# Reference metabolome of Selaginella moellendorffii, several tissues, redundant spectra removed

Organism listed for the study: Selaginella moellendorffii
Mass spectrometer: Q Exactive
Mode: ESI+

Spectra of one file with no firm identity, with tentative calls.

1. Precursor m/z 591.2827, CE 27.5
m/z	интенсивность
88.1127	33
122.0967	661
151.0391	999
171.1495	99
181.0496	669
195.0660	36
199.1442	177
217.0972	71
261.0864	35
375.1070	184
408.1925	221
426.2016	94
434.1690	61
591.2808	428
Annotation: Fragments with one fitting formula: 171.1495 C9H19N2O+, 122.0967 C8H12N+.

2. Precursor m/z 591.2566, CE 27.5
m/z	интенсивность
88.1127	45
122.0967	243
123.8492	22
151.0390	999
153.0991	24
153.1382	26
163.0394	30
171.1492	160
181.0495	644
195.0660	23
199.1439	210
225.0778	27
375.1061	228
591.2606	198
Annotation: Fragments with one fitting formula: 171.1492 C9H19N2O+, 122.0967 C8H12N+.

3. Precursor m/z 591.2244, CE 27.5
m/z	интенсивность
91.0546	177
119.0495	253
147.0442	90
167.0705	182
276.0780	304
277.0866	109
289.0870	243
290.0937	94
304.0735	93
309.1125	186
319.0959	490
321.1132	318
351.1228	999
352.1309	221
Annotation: Ranked ion formulas (unconfirmed): C33H35O10+ 0.23. Fragments with one fitting formula: 91.0546 C7H7+. Commonly read as 91.0546 (benzyl or tropylium), though other structures fit.

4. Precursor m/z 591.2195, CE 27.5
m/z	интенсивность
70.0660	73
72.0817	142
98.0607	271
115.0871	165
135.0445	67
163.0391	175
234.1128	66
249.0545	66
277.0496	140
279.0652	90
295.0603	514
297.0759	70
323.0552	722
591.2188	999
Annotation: Likely formula C28H34N2O12 ([M+H]+, ion C28H35N2O12+).
Assigned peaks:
  591.2188 C28H35N2O12+ (precursor)
  323.0552 C18H11O6+
  297.0759 C17H13O5+
  295.0603 C17H11O5+
  279.0652 C17H11O4+
  277.0496 C17H9O4+
  249.0545 C16H9O3+
  234.1128 C13H16NO3+
  163.0391 C9H7O3+
  135.0445 C8H7O2+
  115.0871 C5H11N2O+
  98.0607 C5H8NO+
  72.0817 C4H10N+
  70.0660 C4H8N+

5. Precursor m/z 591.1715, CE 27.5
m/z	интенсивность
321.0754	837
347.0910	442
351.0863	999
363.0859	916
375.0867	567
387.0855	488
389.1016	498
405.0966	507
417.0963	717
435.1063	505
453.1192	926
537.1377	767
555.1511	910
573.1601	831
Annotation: Mass differences fit 2 H2O to 555.1511.

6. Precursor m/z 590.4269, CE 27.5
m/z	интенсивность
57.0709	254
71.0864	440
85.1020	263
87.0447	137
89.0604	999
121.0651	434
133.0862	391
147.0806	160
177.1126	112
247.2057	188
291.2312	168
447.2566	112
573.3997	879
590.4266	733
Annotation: Tentatively CCCCCCCCCc1ccc(OCCOCCOCCOCCOCCOCCOCCOCCO)cc1 or a related isomer (C31H56O9, [M+NH4]+). Class: Phenol ethers.
Ranked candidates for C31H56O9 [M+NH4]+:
  CCCCCCCCCc1ccc(OCCOCCOCCOCCOCCOCCOCCOCCO)cc1 (0.42)
  CCCCCCC(C)(C)c1ccc(OCCOCCOCCOCCOCCOCCOCCOCCO)cc1 (0.07)
  CCC(C)CCC(CC)c1ccc(OCCOCCOCCOCCOCCOCCOCCOCCO)cc1 (0.03)
  none of these (0.48)
Assigned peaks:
  590.4266 C31H60NO9+ (precursor)
  573.3997 C31H57O9+ (NH3 lost)
  247.2057 C17H27O+
  147.0806 C10H11O+
  121.0651 C8H9O+
  87.0447 C4H7O2+
  85.1020 C6H13+
  71.0864 C5H11+
  57.0709 C4H9+

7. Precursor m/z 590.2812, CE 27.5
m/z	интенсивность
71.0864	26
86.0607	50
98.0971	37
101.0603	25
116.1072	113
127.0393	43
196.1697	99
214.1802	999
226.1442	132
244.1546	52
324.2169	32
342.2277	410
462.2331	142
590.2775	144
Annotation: Ranked ion formulas (unconfirmed): C27H44NO13+ 0.88. Under C27H44NO13+: fragment formulas: 462.2331 C21H36NO10+, 342.2277 C18H32NO5+, 244.1546 C12H22NO4+, 226.1442 C12H20NO3+, 214.1802 C12H24NO2+, 196.1697 C12H22NO+, 127.0393 C6H7O3+.

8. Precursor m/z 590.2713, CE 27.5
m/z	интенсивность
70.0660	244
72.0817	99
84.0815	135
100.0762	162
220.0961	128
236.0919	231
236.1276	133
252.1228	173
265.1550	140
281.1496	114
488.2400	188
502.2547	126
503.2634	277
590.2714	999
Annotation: Best ion formula, uncertain: C29H40N3O10+.
Ranked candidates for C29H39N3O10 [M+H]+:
  Cc1cccc(C)c1NC(=O)CN1CCN(CC(O)COc2ccccc2OC2OC(C(=O)O)C(O)C(O)C2O)CC1 (0.38)
  none of these (0.62)
Assigned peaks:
  590.2714 C29H40N3O10+ (precursor)
  502.2547 C26H36N3O7+ (C3H4O3 lost)
  488.2400 C25H34N3O7+ (C4H6O3 lost)
  281.1496 C14H21N2O4+
  265.1550 C14H21N2O3+
  252.1228 C13H18NO4+
  236.1276 C13H18NO3+
  236.0919 C12H14NO4+
  100.0762 C5H10NO+
  84.0815 C5H10N+
  72.0817 C4H10N+
  70.0660 C4H8N+

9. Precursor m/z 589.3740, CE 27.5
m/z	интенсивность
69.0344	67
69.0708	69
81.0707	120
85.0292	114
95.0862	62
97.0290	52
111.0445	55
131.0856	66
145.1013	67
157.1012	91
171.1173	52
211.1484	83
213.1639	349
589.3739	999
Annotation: Best ion formula, uncertain: C34H53O8+.
Assigned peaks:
  589.3739 C34H53O8+ (precursor)
  213.1639 C16H21+
  211.1484 C16H19+
  171.1173 C13H15+
  157.1012 C12H13+
  145.1013 C11H13+
  131.0856 C10H11+
  111.0445 C6H7O2+
  97.0290 C5H5O2+
  95.0862 C7H11+
  85.0292 C4H5O2+
  81.0707 C6H9+
  69.0708 C5H9+
  69.0344 C4H5O+

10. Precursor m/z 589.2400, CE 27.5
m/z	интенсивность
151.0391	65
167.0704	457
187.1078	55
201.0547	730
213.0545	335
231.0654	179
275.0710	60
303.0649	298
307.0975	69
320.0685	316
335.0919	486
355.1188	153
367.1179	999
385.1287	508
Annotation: Ranked ion formulas (unconfirmed): C29H37N2O11+ 0.26.

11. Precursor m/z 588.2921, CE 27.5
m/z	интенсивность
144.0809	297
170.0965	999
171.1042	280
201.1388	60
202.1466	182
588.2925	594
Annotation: Ranked ion formulas (unconfirmed): C30H42N3O9+ 0.26. Fragments with one fitting formula: 170.0965 C12H12N+, 144.0809 C10H10N+.

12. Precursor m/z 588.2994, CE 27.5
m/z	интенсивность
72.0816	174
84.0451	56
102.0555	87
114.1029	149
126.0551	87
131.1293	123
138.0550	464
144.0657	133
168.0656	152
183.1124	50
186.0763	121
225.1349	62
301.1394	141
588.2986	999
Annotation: Fragments with one fitting formula: 168.0656 C8H10NO3+, 144.0657 C6H10NO3+, 138.0550 C7H8NO2+, 131.1293 C5H15N4+, 126.0551 C6H8NO2+, 114.1029 C5H12N3+, 102.0555 C4H8NO2+, 84.0451 C4H6NO+.

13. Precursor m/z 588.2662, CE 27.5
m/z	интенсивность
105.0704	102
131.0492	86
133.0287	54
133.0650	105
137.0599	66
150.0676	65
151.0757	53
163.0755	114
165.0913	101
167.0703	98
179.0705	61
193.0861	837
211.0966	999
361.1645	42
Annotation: Tentatively COc1cc(C(O)C(CO)Oc2c(OC)cc(CCCO)cc2OC)ccc1OC1OC(CO)C(O)C(O)C1O or a related isomer (C27H38O13, [M+NH4]+). Class: Lignan glycosides.
Assigned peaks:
  361.1645 C20H25O6+
  211.0966 C11H15O4+
  193.0861 C11H13O3+
  179.0705 C10H11O3+
  167.0703 C9H11O3+
  165.0913 C10H13O2+
  163.0755 C10H11O2+
  151.0757 C9H11O2+
  137.0599 C8H9O2+
  133.0650 C9H9O+
  133.0287 C8H5O2+
  131.0492 C9H7O+
  105.0704 C8H9+

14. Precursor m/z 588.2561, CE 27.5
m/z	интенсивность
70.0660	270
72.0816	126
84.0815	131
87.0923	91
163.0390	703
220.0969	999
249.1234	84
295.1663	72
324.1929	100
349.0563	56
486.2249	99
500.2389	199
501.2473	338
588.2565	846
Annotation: Fragments with one fitting formula: 87.0923 C4H11N2+, 84.0815 C5H10N+.

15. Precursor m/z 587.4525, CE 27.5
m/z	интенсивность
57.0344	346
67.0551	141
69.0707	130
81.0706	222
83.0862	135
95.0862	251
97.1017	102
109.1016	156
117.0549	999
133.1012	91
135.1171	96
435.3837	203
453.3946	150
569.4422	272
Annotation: Likely formula C33H62O8 ([M+H]+, ion C33H63O8+).
Ranked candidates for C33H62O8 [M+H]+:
  PM-toxin B, CCCCCC(O)CC(=O)CCCCCC(O)CC(=O)CCCCCC(O)CC(=O)CCCCCC(O)CC(C)O (0.48)
  5,13,21,29,31-pentahydroxytritriacontane-7,15,23-trione, CCCCC(O)CC(=O)CCCCCC(O)CC(=O)CCCCCC(O)CC(=O)CCCCCC(O)CC(O)CC (0.05)
  none of these (0.47)
Assigned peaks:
  569.4422 C33H61O7+ (H2O lost)
  453.3946 C28H53O4+ (C5H10O4 lost)
  435.3837 C28H51O3+ (C5H12O5 lost)
  135.1171 C10H15+
  133.1012 C10H13+
  117.0549 C5H9O3+
  109.1016 C8H13+
  97.1017 C7H13+
  95.0862 C7H11+
  83.0862 C6H11+
  81.0706 C6H9+
  69.0707 C5H9+
  67.0551 C5H7+
  57.0344 C3H5O+

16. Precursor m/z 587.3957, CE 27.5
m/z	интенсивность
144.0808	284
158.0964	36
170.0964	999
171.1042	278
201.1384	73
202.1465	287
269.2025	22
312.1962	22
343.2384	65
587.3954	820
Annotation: Ranked ion formulas (unconfirmed): C36H51N4O3+ 0.17. Fragments with one fitting formula: 170.0964 C12H12N+, 144.0808 C10H10N+.

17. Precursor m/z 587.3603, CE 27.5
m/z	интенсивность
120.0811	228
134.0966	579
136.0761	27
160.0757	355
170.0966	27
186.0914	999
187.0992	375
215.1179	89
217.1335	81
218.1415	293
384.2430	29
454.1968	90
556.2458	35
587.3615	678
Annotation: Fragments with one fitting formula: 134.0966 C9H12N+, 120.0811 C8H10N+. Commonly read as 120.0811 (phenylalanine immonium), though other structures fit.

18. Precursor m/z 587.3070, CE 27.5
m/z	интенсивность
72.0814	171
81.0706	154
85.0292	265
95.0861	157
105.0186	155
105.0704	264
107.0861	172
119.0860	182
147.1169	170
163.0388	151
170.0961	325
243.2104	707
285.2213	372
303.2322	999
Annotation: Fragments with one fitting formula: 170.0961 C12H12N+, 147.1169 C11H15+, 119.0860 C9H11+, 107.0861 C8H11+, 105.0704 C8H9+, 105.0186 C3H5O4+, 95.0861 C7H11+, 72.0814 C4H10N+.

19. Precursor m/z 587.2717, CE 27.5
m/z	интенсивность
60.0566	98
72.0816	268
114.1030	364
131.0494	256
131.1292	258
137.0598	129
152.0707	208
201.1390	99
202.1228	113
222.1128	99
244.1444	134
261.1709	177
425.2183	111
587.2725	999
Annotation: Best ion formula, uncertain: C29H39N4O9+. Class: Peptidomimetics.
Assigned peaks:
  587.2725 C29H39N4O9+ (precursor)
  244.1444 C14H18N3O+
  222.1128 C12H16NO3+
  202.1228 C13H16NO+
  201.1390 C13H17N2+
  152.0707 C8H10NO2+
  137.0598 C8H9O2+
  131.1292 C5H15N4+
  131.0494 C9H7O+
  114.1030 C5H12N3+
  72.0816 C4H10N+

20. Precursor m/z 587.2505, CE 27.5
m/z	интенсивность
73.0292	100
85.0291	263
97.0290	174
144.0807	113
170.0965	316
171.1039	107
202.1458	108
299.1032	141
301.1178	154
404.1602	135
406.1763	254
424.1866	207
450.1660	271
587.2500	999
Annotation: Ranked ion formulas (unconfirmed): C32H35N4O7+ 0.33. Fragments with one fitting formula: 170.0965 C12H12N+, 144.0807 C10H10N+, 97.0290 C5H5O2+, 85.0291 C4H5O2+.

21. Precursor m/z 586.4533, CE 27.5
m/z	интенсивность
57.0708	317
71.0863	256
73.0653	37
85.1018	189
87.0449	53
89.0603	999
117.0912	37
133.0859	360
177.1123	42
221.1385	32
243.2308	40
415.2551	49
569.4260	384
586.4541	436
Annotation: Tentatively CCCCCCCCCCCOCCOCCOCCOCCOCCOCCOCCOCCOCCO or a related isomer (C29H60O10, [M+NH4]+). Class: Organooxygen compounds.
Ranked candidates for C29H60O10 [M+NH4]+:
  CCCCCCCCCCCOCCOCCOCCOCCOCCOCCOCCOCCOCCO (0.60)
  none of these (0.40)
Assigned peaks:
  586.4541 C29H64NO10+ (precursor)
  569.4260 C29H61O10+ (NH3 lost)
  415.2551 C18H39O10+ (C11H25N lost)
  177.1123 C8H17O4+
  133.0859 C6H13O3+
  89.0603 C4H9O2+
  87.0449 C4H7O2+
  85.1018 C6H13+
  71.0863 C5H11+
  57.0708 C4H9+

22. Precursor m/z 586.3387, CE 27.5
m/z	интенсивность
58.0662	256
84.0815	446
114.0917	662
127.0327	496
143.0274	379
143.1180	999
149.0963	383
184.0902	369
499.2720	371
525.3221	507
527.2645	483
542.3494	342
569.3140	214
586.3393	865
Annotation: Mass differences fit NH3 to 569.3140, CO2 to 542.3494, C3H9N to 527.2645. Fragments with one fitting formula: 149.0963 C10H13O+, 143.1180 C7H15N2O+, 114.0917 C6H12NO+, 84.0815 C5H10N+. Commonly read as 84.0815 (lysine or pipecolate immonium), though other structures fit.

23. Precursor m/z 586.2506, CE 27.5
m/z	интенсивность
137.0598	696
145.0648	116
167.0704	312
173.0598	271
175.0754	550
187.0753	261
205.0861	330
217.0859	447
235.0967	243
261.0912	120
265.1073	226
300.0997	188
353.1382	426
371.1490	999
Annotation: Likely formula C27H36O13 ([M+NH4]+, ion C27H40NO13+). Class: Lignan glycosides.
Assigned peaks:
  300.0997 C17H16O5+•
  265.1073 C14H17O5+
  261.0912 C18H13O2+
  235.0967 C13H15O4+
  217.0859 C13H13O3+
  205.0861 C12H13O3+
  187.0753 C12H11O2+
  175.0754 C11H11O2+
  173.0598 C11H9O2+
  167.0704 C9H11O3+
  145.0648 C10H9O+
  137.0598 C8H9O2+

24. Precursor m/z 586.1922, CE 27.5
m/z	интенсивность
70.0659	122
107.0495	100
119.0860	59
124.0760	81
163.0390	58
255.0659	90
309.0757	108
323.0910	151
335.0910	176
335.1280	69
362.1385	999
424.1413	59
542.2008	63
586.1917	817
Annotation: Ranked ion formulas (unconfirmed): C29H32NO12+ 0.74. Under C29H32NO12+: fragment formulas: 424.1413 C23H22NO7+, 362.1385 C22H20NO4+, 335.1280 C21H19O4+, 335.0910 C20H15O5+, 323.0910 C19H15O5+, 309.0757 C18H13O5+, 255.0659 C15H11O4+, 163.0390 C9H7O3+, 124.0760 C7H10NO+, 119.0860 C9H11+, 107.0495 C7H7O+, 70.0659 C4H8N+.

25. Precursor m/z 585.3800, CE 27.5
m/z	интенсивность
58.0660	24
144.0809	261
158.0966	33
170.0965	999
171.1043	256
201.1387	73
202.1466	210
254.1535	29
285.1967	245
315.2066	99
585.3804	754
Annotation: Ranked ion formulas (unconfirmed): C36H49N4O3+ 0.14. Fragments with one fitting formula: 170.0965 C12H12N+, 144.0809 C10H10N+.

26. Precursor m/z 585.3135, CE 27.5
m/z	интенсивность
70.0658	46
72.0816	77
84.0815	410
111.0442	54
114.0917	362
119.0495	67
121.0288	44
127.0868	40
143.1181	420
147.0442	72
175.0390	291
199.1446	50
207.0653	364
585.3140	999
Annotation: Ranked ion formulas (unconfirmed): C27H45N4O10+ 0.09. Fragments with one fitting formula: 143.1181 C7H15N2O+, 127.0868 C6H11N2O+, 114.0917 C6H12NO+, 111.0442 C6H7O2+, 84.0815 C5H10N+, 70.0658 C4H8N+. Commonly read as 84.0815 (lysine or pipecolate immonium), though other structures fit.

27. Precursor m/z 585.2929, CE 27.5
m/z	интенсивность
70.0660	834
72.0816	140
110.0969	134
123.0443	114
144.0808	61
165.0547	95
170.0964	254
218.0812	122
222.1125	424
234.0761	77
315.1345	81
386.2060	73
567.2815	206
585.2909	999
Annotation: Fragments with one fitting formula: 170.0964 C12H12N+, 144.0808 C10H10N+, 123.0443 C7H7O2+, 110.0969 C7H12N+.

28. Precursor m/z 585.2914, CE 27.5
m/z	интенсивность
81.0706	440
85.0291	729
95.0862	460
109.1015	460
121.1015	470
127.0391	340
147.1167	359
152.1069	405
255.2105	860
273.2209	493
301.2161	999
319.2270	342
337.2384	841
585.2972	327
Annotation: Fragments with one fitting formula: 152.1069 C9H14NO+, 147.1167 C11H15+, 127.0391 C6H7O3+, 121.1015 C9H13+, 109.1015 C8H13+, 95.0862 C7H11+, 85.0291 C4H5O2+.

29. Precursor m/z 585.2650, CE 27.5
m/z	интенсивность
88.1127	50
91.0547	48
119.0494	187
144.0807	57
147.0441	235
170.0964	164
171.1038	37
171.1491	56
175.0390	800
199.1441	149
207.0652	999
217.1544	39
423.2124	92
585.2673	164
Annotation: Ranked ion formulas (unconfirmed): C27H41N2O12+ 0.22. Fragments with one fitting formula: 170.0964 C12H12N+, 144.0807 C10H10N+.
